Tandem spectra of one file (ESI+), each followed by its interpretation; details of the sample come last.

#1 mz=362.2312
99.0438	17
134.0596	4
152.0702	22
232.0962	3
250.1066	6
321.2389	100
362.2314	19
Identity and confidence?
Likely formula C21H31NO4 ([M+H]+, ion C21H32NO4+). Some main peaks are unassigned, so the spectrum may be mixed. It comes off at 5.8 min.

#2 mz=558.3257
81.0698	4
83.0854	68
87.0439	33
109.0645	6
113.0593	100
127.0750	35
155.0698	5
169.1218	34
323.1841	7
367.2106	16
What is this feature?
Ion formula probably C28H48NO10+. Confidence 0.51. It comes off at 5.9 min.
Peak assignments: 83.0854: C6H11+ | 87.0439: C4H7O2+ | 109.0645: C7H9O+ | 113.0593: C6H9O2+ | 127.0750: C7H11O2+ | 155.0698: C8H11O3+ | 169.1218: C10H17O2+ | 323.1841: C18H27O5+ | 367.2106: C20H31O6+

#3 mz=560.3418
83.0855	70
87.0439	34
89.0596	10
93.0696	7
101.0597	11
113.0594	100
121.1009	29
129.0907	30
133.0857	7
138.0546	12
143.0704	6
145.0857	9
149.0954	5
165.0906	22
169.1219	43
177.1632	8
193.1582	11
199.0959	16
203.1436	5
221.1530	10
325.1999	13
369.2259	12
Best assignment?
Ion formula probably C28H50NO10+. Confidence 0.51. It comes off at 5.9 min.
Peak assignments: 83.0855: C6H11+ | 87.0439: C4H7O2+ | 89.0596: C4H9O2+ | 93.0696: C7H9+ | 101.0597: C5H9O2+ | 113.0594: C6H9O2+ | 121.1009: C9H13+ | 129.0907: C7H13O2+ | 133.0857: C6H13O3+ | 138.0546: C7H8NO2+ | 143.0704: C7H11O3+ | 145.0857: C7H13O3+ | 149.0954: C10H13O+ | 165.0906: C10H13O2+ | 169.1219: C10H17O2+ | 177.1632: C13H21+ | 193.1582: C13H21O+ | 199.0959: C10H15O4+ | 221.1530: C14H21O2+ | 325.1999: C18H29O5+ | 369.2259: C20H33O6+

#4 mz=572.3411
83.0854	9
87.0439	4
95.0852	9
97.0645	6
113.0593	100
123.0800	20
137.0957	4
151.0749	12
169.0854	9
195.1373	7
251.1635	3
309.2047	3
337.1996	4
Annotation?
Likely formula C29H46O10 ([M+NH4]+, ion C29H50NO10+). Confidence 0.86. It comes off at 6.0 min.
Peak assignments: 83.0854: C6H11+ | 95.0852: C7H11+ | 97.0645: C6H9O+ | 113.0593: C6H9O2+ | 123.0800: C8H11O+ | 151.0749: C9H11O2+ | 169.0854: C9H13O3+ | 195.1373: C12H19O2+ | 337.1996: C19H29O5+

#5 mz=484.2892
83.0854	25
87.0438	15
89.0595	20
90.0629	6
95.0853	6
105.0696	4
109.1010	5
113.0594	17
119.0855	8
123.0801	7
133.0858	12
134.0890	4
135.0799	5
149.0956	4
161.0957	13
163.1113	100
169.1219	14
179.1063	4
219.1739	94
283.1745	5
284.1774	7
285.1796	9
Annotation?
Ion formula probably C25H42NO8+. A better scan would help confirm this. Confidence 0.72. It comes off at 6.0 min.
Peak assignments: 83.0854: C6H11+ | 87.0438: C4H7O2+ | 89.0595: C4H9O2+ | 95.0853: C7H11+ | 109.1010: C8H13+ | 113.0594: C6H9O2+ | 119.0855: C9H11+ | 123.0801: C8H11O+ | 133.0858: C6H13O3+ | 135.0799: C9H11O+ | 149.0956: C10H13O+ | 161.0957: C11H13O+ | 163.1113: C11H15O+ | 169.1219: C10H17O2+ | 179.1063: C11H15O2+ | 219.1739: C15H23O+ | 283.1745: C12H27O7+

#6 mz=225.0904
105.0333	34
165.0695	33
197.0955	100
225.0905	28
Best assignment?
Tentatively methyl 2-hydroxy-2,2-diphenylacetate, COC(=O)C(O)(c1ccccc1)c1ccccc1 (C15H14O3, [M+H-H2O]+). Confidence 0.69. It comes off at 6.1 min.
Peak assignments: 105.0333: C7H5O+ | 165.0695: C13H9+ loss of C2H4O2 | 197.0955: C14H13O+ loss of CO | 225.0905: C15H13O2+ precursor
Chance of each structure for C15H14O3 [M+H-H2O]+: methyl 2-hydroxy-2,2-diphenylacetate, COC(=O)C(O)(c1ccccc1)c1ccccc1: 0.69 | something else: 0.31

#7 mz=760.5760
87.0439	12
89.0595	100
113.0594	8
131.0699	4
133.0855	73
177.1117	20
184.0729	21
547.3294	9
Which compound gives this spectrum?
[M+NH4]+ of C38H78O13; a weak lead is CCCCCCCCCCCCCCOCCOCCOCCOCCOCCOCCOCCOCCOCCOCCOCCOCCO or something close to it. Confidence 0.65. It comes off at 6.2 min.
Peak assignments: 87.0439: C4H7O2+ | 89.0595: C4H9O2+ | 113.0594: C6H9O2+ | 133.0855: C6H13O3+ | 177.1117: C8H17O4+ | 184.0729: C9H12O4+• | 547.3294: C24H51O13+
Chance of each structure for C38H78O13 [M+NH4]+: CCCCCCCCCCCCCCOCCOCCOCCOCCOCCOCCOCCOCCOCCOCCOCCOCCO: 0.65 | something else: 0.35

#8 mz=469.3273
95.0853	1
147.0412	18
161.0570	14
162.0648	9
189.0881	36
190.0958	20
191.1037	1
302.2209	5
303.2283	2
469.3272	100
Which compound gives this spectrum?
Candidate ion formulas, none certain: C28H46NaO4+ (100% of fragment height). It comes off at 6.3 min.

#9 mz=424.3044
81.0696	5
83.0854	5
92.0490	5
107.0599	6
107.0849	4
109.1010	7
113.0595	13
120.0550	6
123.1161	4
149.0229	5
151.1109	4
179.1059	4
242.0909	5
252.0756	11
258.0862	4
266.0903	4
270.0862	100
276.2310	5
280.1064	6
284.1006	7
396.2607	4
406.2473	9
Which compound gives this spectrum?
Ion formula probably C24H42NO5+. Some main peaks are unassigned, so the spectrum may be mixed. It comes off at 6.4 min.

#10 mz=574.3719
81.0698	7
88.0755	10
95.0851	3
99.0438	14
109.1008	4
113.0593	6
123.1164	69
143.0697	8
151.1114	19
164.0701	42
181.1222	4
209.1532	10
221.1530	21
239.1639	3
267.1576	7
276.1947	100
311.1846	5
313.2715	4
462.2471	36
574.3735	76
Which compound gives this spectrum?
Likely formula C33H51NO7 ([M+H]+, ion C33H52NO7+). Confidence 0.72. It comes off at 6.8 min.
Peak assignments: 81.0698: C6H9+ | 88.0755: C4H10NO+ | 99.0438: C5H7O2+ | 109.1008: C8H13+ | 113.0593: C6H9O2+ | 123.1164: C9H15+ | 143.0697: C7H11O3+ | 151.1114: C10H15O+ | 164.0701: C9H10NO2+ | 209.1532: C13H21O2+ | 221.1530: C14H21O2+ | 267.1576: C15H23O4+ | 276.1947: C17H26NO2+ | 311.1846: C17H27O5+ | 462.2471: C25H36NO7+ | 574.3735: C33H52NO7+ precursor

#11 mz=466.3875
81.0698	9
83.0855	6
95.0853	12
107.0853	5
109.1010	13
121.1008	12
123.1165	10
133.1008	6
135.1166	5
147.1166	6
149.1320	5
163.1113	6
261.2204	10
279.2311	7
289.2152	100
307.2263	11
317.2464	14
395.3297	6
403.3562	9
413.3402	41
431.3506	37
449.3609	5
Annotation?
Likely formula C28H48O4 ([M+NH4]+, ion C28H52NO4+). Confidence 0.96. It comes off at 6.8 min.
Peak assignments: 81.0698: C6H9+ | 83.0855: C6H11+ | 95.0853: C7H11+ | 107.0853: C8H11+ | 109.1010: C8H13+ | 121.1008: C9H13+ | 123.1165: C9H15+ | 133.1008: C10H13+ | 135.1166: C10H15+ | 147.1166: C11H15+ | 149.1320: C11H17+ | 163.1113: C11H15O+ | 261.2204: C18H29O+ | 279.2311: C18H31O2+ | 307.2263: C19H31O3+ | 395.3297: C28H43O+ loss of H9NO3 | 403.3562: C27H47O2+ loss of CH5NO2 | 413.3402: C28H45O2+ loss of 2 H2O + NH3 | 431.3506: C28H47O3+ loss of H2O + NH3 | 449.3609: C28H49O4+ loss of NH3

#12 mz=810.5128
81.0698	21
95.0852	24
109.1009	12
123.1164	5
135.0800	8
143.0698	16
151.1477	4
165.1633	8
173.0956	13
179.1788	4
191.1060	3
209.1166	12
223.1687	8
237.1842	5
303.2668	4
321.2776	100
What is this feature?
By mass alone: 165.1633 C12H21+, 143.0698 C7H11O3+, 135.0800 C9H11O+, 123.1164 C9H15+, 109.1009 C8H13+, 95.0852 C7H11+, 81.0698 C6H9+. It comes off at 6.8 min.

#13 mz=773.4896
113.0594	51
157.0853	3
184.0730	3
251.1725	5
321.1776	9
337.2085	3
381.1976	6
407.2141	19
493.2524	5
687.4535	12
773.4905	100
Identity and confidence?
By mass alone: 157.0853 C8H13O3+, 113.0594 C6H9O2+. It comes off at 6.9 min.

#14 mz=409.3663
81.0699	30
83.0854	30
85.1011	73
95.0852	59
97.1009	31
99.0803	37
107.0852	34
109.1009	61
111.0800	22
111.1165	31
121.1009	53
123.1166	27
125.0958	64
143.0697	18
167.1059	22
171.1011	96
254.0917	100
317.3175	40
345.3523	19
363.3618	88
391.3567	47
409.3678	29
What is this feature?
The ion is C26H49O3+. Confidence 0.98. It comes off at 7.5 min.
Peak assignments: 81.0699: C6H9+ | 83.0854: C6H11+ | 85.1011: C6H13+ | 95.0852: C7H11+ | 97.1009: C7H13+ | 99.0803: C6H11O+ | 107.0852: C8H11+ | 109.1009: C8H13+ | 111.0800: C7H11O+ | 111.1165: C8H15+ | 121.1009: C9H13+ | 123.1166: C9H15+ | 125.0958: C8H13O+ | 143.0697: C7H11O3+ | 167.1059: C10H15O2+ | 171.1011: C9H15O3+ | 363.3618: C25H47O+ loss of CH2O2 | 391.3567: C26H47O2+ loss of H2O | 409.3678: C26H49O3+ precursor

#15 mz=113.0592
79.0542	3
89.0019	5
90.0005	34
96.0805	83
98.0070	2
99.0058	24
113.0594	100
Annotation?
Likely formula C6H8O2 ([M+H]+, ion C6H9O2+). Some main peaks are unassigned, so the spectrum may be mixed. It comes off at 8.8 min.

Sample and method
Organism: Homo sapiens
Mass spectrometer: Q Exactive
Run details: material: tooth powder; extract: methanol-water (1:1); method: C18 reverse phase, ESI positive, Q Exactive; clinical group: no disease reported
Title: phase2 1000 teeth
MassIVE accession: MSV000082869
